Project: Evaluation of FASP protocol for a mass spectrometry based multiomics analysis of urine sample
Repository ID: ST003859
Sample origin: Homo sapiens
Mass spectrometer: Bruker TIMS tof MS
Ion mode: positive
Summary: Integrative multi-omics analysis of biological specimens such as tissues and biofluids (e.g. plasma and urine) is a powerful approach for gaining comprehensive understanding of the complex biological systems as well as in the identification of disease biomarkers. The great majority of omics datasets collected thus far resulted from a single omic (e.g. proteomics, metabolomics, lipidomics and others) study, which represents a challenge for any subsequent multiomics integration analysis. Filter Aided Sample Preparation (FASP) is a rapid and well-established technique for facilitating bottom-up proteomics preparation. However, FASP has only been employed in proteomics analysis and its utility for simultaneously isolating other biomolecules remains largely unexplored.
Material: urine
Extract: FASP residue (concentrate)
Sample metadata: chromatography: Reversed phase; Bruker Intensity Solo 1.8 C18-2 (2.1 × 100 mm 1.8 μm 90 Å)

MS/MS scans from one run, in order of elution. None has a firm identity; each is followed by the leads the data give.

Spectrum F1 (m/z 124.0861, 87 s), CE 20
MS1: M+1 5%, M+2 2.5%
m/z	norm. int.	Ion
124.0849	0.09	precursor
109.0641	0.10
97.0697	0.05
95.0582	0.11
83.0615	0.31
81.0455	0.22
80.0478	0.13
60.9524	0.02
56.0492	1.00	C3H6N+ (loss of C3H4N2)
55.0425	0.12
54.0344	0.18	C3H4N+ (loss of C3H6N2)
42.0338	0.33	C2H4N+ (loss of C4H6N2)
41.0378	0.10	C3H5+ (loss of C3H5N3)
41.0266	0.12
The ion is C6H10N3+. This scan alone may not settle the call.

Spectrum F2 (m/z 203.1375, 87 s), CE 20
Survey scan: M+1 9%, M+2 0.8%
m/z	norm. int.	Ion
203.1375	0.18	precursor
161.1292	0.17
143.1160	0.08	C7H15N2O+ (loss of C2H4O2)
130.0858	0.26	C6H12NO2+ (loss of C3H7NO)
116.0708	0.07
98.0959	0.51	C6H12N+ (loss of C3H7NO3)
84.0804	1.00	C5H10N+ (loss of C4H9NO3)
71.0594	0.18	C3H7N2+ (loss of C6H12O3)
71.0492	0.10	C4H7O+ (loss of C5H12N2O2)
70.0648	0.72	C4H8N+ (loss of C5H11NO3)
69.0687	0.07	C5H9+ (loss of C4H10N2O3)
67.0537	0.20	C5H7+ (loss of C4H12N2O3)
60.0445	0.14	C2H6NO+ (loss of C7H13NO2)
56.0495	0.30	C3H6N+ (loss of C6H13NO3)
46.0648	0.30	C2H8N+ (loss of C7H11NO3)
44.0493	0.28	C2H6N+ (loss of C7H13NO3)
43.0177	0.36	C2H3O+ (loss of C7H16N2O2)
42.0335	0.25	C2H4N+ (loss of C7H15NO3)
Tentative composition C9H19N2O3+.

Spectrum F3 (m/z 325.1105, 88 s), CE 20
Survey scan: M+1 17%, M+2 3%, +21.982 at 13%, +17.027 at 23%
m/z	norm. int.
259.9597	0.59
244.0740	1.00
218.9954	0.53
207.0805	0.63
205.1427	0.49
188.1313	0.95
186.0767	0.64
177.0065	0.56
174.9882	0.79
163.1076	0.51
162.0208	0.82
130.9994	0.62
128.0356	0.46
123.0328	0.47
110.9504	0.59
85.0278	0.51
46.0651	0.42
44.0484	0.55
Small ions: 85.0278 C4H5O2+, 46.0651 C2H8N+.

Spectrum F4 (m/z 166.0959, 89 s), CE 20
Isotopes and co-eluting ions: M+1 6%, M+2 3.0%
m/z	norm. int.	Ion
124.0858	1.00	C6H10N3+ (loss of C2H2O)
83.0610	0.45
73.0285	0.30
70.0374	0.19
65.0385	0.36	C5H5+ (loss of C3H7N3O)
56.0497	0.47	C3H6N+ (loss of C5H6N2O)
44.0487	0.18	C2H6N+ (loss of C6H6N2O)
43.0178	0.64	C2H3O+ (loss of C6H9N3)
42.0335	0.52	C2H4N+ (loss of C6H8N2O)
41.0372	0.24
Tentative composition C8H12N3O+. This scan alone may not settle the call.

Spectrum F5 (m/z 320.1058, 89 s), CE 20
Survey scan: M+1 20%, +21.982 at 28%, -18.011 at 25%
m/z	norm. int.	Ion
211.0508	0.49
190.0875	0.48
187.0692	0.66	C7H11N2O4+ (loss of C4H7NO4)
170.0439	0.68	C7H8NO4+ (loss of C4H10N2O4)
161.0784	0.45
148.0705	0.66	C4H10N3O3+ (loss of C7H8O5)
144.1013	0.84	C7H14NO2+ (loss of C4H4N2O6)
130.0486	0.75	C5H8NO3+ (loss of C6H10N2O5)
128.0517	0.58
101.9611	0.48
87.0559	0.46
84.0427	1.00
72.0798	0.48	C4H10N+
71.9285	0.65
70.0291	0.84	C3H4NO+
46.0282	0.86	CH4NO+
44.0502	0.52
40.9617	0.51
Tentative composition C11H18N3O8+.
Structure candidates for C11H17N3O8 [M+H]+, most likely first: Asp-Gly-Glu, NC(CC(=O)O)C(=O)NCC(=O)NC(CCC(=O)O)C(=O)O 0.18; Asp-Glu-Gly, NC(CC(=O)O)C(=O)NC(CCC(=O)O)C(=O)NCC(=O)O 0.05; something else 0.77

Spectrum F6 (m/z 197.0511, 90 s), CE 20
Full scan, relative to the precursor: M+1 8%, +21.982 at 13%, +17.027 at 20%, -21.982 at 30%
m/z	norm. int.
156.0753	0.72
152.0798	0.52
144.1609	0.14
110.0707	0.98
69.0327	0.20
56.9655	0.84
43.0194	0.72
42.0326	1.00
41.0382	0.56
Small ions: 69.0327 C4H5O+, 41.0382 C3H5+.

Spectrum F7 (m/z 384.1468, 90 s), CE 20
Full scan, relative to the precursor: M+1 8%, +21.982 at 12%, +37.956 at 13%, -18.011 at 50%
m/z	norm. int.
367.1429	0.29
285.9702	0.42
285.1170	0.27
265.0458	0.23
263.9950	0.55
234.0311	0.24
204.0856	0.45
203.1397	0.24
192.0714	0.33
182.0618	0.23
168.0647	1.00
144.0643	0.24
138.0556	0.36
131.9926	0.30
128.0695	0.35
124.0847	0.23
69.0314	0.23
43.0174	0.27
Tentative composition C14H26NO11+.

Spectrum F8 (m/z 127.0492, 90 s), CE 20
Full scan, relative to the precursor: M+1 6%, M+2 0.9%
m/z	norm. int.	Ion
108.1322	0.05
108.0783	0.20
81.0449	1.00	C4H5N2+ (loss of CH2O2)
68.9817	0.33
57.0344	0.27
56.0494	0.44	C3H6N+ (loss of C2HNO2)
54.0335	0.62	C3H4N+ (loss of C2H3NO2)
53.9392	0.05
51.0223	0.30	C4H3+ (loss of CH4N2O2)
43.0187	0.36
C5H7N2O2+; most likely C5H6N2O2 as [M+H]+. No structure assigned.

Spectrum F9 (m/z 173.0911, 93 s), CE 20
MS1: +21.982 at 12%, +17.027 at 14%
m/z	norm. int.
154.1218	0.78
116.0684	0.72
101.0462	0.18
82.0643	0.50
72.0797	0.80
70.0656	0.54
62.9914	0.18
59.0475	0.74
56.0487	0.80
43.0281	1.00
Small ions: 82.0643 C5H8N+, 72.0797 C4H10N+, 56.0487 C3H6N+.

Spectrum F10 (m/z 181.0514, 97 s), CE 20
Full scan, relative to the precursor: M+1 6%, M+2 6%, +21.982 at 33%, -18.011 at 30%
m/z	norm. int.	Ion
139.9238	0.05
134.0591	0.30
133.0329	0.22
110.0709	0.28
69.0339	0.82	C4H5O+ (loss of C2H8O3S)
69.0155	0.13
67.0285	0.26
61.0287	0.35	C2H5O2+ (loss of C4H8O2S)
58.9943	0.30	C2H3S+ (loss of C4H10O4)
57.0341	0.20
55.9118	0.12
55.0174	0.74	C3H3O+ (loss of C3H10O3S)
53.0394	0.28
46.9952	0.29	CH3S+ (loss of C5H10O4)
43.0540	0.31	C3H7+ (loss of C3H6O4S)
43.0183	0.94	C2H3O+ (loss of C4H10O3S)
41.0382	1.00	C3H5+ (loss of C3H8O4S)
Tentative composition C6H13O4S+. This scan alone may not settle the call.

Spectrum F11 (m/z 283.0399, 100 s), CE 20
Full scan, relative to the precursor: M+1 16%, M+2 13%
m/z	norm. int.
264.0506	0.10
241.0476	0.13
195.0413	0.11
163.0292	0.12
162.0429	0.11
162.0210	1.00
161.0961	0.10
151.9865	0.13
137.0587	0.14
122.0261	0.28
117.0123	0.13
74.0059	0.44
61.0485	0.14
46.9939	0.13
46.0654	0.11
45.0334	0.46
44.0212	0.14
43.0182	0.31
Small ions: 45.0334 C2H5O+.

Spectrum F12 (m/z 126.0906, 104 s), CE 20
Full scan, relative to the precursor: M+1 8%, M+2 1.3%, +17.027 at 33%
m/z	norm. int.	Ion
84.0810	0.30	C5H10N+ (loss of C2H2O)
69.0650	0.20
56.0495	1.00	C3H6N+ (loss of C4H6O)
46.0283	0.30	CH4NO+ (loss of C6H8)
44.0111	0.07
43.0172	0.29	C2H3O+ (loss of C5H9N)
The ion is C7H12NO+. This scan alone may not settle the call.

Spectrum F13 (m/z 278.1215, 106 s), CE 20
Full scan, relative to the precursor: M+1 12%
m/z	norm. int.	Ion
278.1202	1.00	precursor
232.1159	0.89	C10H18NO5+ (loss of CH2O2)
214.1053	0.24	C10H16NO4+ (loss of CH2O2 + H2O)
186.1129	0.16
169.1031	0.11
168.1004	0.29	C9H14NO2+ (loss of C2H6O5)
148.0965	0.10	C6H14NO3+ (loss of C5H6O4)
130.0485	0.22	C5H8NO3+ (loss of C6H12O4)
114.0652	0.21
85.0643	0.19	C5H9O+ (loss of C6H11NO6)
84.0441	0.16	C4H6NO+ (loss of C7H14O6)
67.0544	0.15	C5H7+
57.0697	0.23	C4H9+
57.0352	0.10
56.0492	0.24	C3H6N+
43.0176	0.22	C2H3O+
42.0334	0.14	C2H4N+
41.0384	0.18	C3H5+
C11H20NO7+; most likely C11H19NO7 as [M+H]+. No structure assigned. Likely class: Carboxylic acids and derivatives. This scan alone may not settle the call.

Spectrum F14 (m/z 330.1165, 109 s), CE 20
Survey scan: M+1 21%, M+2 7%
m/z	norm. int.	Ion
247.1223	0.08
240.0461	0.08
198.0846	0.19
180.0733	0.10
154.0837	0.10
152.0798	0.20	C7H10N3O+ (loss of C8H6N2O3)
137.0773	0.08
136.0746	1.00	C8H10NO+ (loss of C7H6N4O3)
111.0678	0.11
85.0495	0.08
71.8888	0.08
71.0108	0.08
57.0758	0.11
56.0491	0.08	C3H6N+
45.0144	0.10
44.0532	0.13
43.0557	0.11
43.0178	0.09	C2H3O+
Tentative composition C15H16N5O4+.

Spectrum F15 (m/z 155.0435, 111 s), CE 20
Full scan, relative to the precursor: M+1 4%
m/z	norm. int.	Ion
155.0443	0.35	precursor
110.0230	0.17	C5H4NO2+ (loss of CH3NO)
84.0439	0.16	C4H6NO+ (loss of C2HNO2)
82.0273	0.26	C4H4NO+ (loss of C2H3NO2)
79.0581	0.18
70.0638	0.13
69.0322	0.11	C4H5O+ (loss of C2H2N2O2)
68.0494	1.00	C4H6N+ (loss of C2HNO3)
57.0333	0.24	C3H5O+ (loss of C3H2N2O2)
56.0496	0.83	C3H6N+ (loss of C3HNO3)
55.0413	0.24
45.0336	0.12	C2H5O+ (loss of C4H2N2O2)
44.0504	0.19
44.0125	0.35	CH2NO+ (loss of C5H5NO2)
43.0178	0.15	C2H3O+ (loss of C4H4N2O2)
42.0418	0.17
42.0357	0.24
41.0388	0.32	C3H5+ (loss of C3H2N2O3)
Tentative composition C6H7N2O3+.

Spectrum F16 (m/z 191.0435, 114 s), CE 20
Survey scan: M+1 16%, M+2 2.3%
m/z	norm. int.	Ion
163.0490	0.77	C8H7N2O2+ (loss of CO)
148.0386	0.21	C8H6NO2+ (loss of HNCO)
146.0270	0.46
121.0263	0.15
93.0336	0.19	C6H5O+ (loss of C3H2N2O2)
91.0105	0.15
84.0505	0.20
69.9909	0.18	C2NO2+ (loss of C7H7NO)
68.9986	0.23
66.0389	0.22
65.0386	1.00	C5H5+ (loss of C4H2N2O3)
60.0432	0.36
58.9946	0.40
53.0375	0.46
51.0223	0.74	C4H3+ (loss of C5H4N2O3)
50.0145	0.30	C4H2+•
43.0166	0.29	C2H3O+ (loss of C7H4N2O2)
42.0335	0.36
Tentative composition C9H7N2O3+.

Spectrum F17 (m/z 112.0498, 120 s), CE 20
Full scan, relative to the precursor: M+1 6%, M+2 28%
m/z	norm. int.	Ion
112.0489	0.33	precursor
70.0285	0.51	C3H4NO+ (loss of CH2N2)
69.0436	1.00	C3H5N2+ (loss of HNCO)
69.0061	0.38
58.9955	0.55
52.0183	0.96	C3H2N+ (loss of CH4N2O)
40.0173	0.16	C2H2N+ (loss of C2H4N2O)
[M+H]+ of C4H5N3O; best candidate, uncertain: Cytosine, N=c1ccnc(O)[nH]1. Likely class: Diazines. This scan alone may not settle the call.
Structure candidates for C4H5N3O [M+H]+, most likely first: Cytosine, N=c1ccnc(O)[nH]1 0.59; 1-hydroxypyrimidin-4-imine, N=c1ccn(O)cn1 0.08; something else 0.33

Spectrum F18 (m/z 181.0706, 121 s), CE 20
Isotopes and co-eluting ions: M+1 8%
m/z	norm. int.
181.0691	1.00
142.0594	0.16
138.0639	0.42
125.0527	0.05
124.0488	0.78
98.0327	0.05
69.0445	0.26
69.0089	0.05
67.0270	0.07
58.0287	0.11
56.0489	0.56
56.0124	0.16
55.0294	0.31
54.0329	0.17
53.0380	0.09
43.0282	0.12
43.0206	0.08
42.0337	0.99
Small ions: 69.0445 C3H5N2+, 58.0287 C2H4NO+, 56.0489 C3H6N+, 56.0124 C2H2NO+, 54.0329 C3H4N+, 42.0337 C2H4N+.

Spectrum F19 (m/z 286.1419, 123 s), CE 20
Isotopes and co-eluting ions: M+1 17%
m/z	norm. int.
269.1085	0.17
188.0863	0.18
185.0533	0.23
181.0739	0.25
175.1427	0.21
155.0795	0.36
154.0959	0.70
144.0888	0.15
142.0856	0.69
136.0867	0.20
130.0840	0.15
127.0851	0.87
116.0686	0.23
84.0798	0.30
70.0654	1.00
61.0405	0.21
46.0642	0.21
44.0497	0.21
Small ions: 154.0959 C7H12N3O+, 142.0856 C7H12NO2+, 84.0798 C5H10N+, 44.0497 C2H6N+.

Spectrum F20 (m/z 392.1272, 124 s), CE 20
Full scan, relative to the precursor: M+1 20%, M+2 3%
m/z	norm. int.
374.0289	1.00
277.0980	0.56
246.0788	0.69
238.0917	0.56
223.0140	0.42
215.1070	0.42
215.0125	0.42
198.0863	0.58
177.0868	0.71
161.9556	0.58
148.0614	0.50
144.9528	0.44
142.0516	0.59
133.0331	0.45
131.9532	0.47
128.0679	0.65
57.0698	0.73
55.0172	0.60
Small ions: 57.0698 C4H9+, 55.0172 C3H3O+.

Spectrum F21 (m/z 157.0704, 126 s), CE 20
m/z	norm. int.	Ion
157.0718	0.57	precursor
142.0660	0.16
137.0495	0.04
112.0487	0.18
72.0549	1.00
69.0316	0.28
56.9419	0.26
55.0288	0.15	C2H3N2+ (loss of C3H6N2O2)
55.0171	0.20	C3H3O+ (loss of C2H6N4O)
45.0450	0.24
43.0327	0.24
43.0271	0.22
42.0326	0.26	C2H4N+ (loss of C3H5N3O2)
41.0381	0.22	C3H5+ (loss of C2H4N4O2)
Tentative composition C5H9N4O2+. Possibly formed in the source.

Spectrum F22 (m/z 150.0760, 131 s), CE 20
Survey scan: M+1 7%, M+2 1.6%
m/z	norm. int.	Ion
150.0768	1.00	precursor
135.0522	0.11	C5H5N5+•
133.0509	0.11
128.9053	0.02
108.0404	0.06
96.0182	0.06
95.0230	0.10
92.0232	0.17	C4H2N3+ (loss of C2H6N2)
68.0215	0.14
68.0150	0.09
56.0486	0.10	C3H6N+ (loss of C3H2N4)
53.0151	0.12
52.0186	0.09	C3H2N+ (loss of C3H6N4)
45.0450	0.16
42.0326	0.23	C2H4N+ (loss of C4H4N4)
41.0389	0.11	C3H5+ (loss of C3H3N5)
Tentative composition C6H8N5+.
Structure candidates for C6H7N5 [M+H]+, most likely first: 3-methyladenine, Cn1cnc(=N)c2nc[nH]c21 0.30; 6-amino-9-methyl-9H-purin-9-ium, CN1C=Nc2c(N)ncnc21 0.06; something else 0.64

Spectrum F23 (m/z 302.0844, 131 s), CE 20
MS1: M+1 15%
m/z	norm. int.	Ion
302.0864	0.03	precursor
127.0587	0.04
126.0542	1.00	C6H8NO2+ (loss of C6H8O6)
73.0272	0.02
57.0335	0.02
53.0378	0.02
Tentative composition C12H16NO8+.

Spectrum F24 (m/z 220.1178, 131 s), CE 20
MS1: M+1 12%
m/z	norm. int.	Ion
220.1177	0.56	precursor
202.1065	0.48	C10H12N5+ (loss of H2O)
187.0843	0.04
186.0764	0.18	C9H8N5+ (loss of CH6O)
185.0827	0.04
161.0630	0.13
160.0607	1.00	C7H6N5+ (loss of C3H8O)
133.0491	0.04	C6H5N4+ (loss of C4H9NO)
130.0476	0.14
119.0353	0.08
108.0523	0.05
106.0390	0.05	C5H4N3+ (loss of C5H10N2O)
84.0447	0.04	C4H6NO+ (loss of C6H8N4)
56.0497	0.15	C3H6N+ (loss of C7H8N4O)
43.0372	0.05
43.0168	0.05	C2H3O+ (loss of C8H11N5)
41.0387	0.31	C3H5+ (loss of C7H9N5O)
40.0263	0.04
Tentatively Zeatin, CC(=CCNc1nc[nH]c2ncnc1-2)CO or a related isomer (C10H13N5O, [M+H]+). Likely class: Imidazopyrimidines.
Structure candidates for C10H13N5O [M+H]+, most likely first: Zeatin, CC(=CCNc1nc[nH]c2ncnc1-2)CO 0.44; 1-(6-amino-7H-purin-2-yl)-3-methylbut-2-en-1-ol, CC(C)=CC(O)c1nc(N)c2[nH]cnc2n1 0.10; C=C(C)C(O)CNc1ncnc2nc[nH]c12 (in silico) 0.04; CC(C)C1Nc2c3ncnc-3ncn2C1O (in silico) 0.03; something else 0.39

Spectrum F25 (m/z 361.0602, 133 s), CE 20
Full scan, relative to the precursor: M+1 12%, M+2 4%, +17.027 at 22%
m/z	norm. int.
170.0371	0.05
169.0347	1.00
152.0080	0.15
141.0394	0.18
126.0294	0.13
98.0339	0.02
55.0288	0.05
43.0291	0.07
Ranked ion formulas (unconfirmed): C12H17N4O5S2+, score 0.38. Small ions: 55.0288 C2H3N2+.
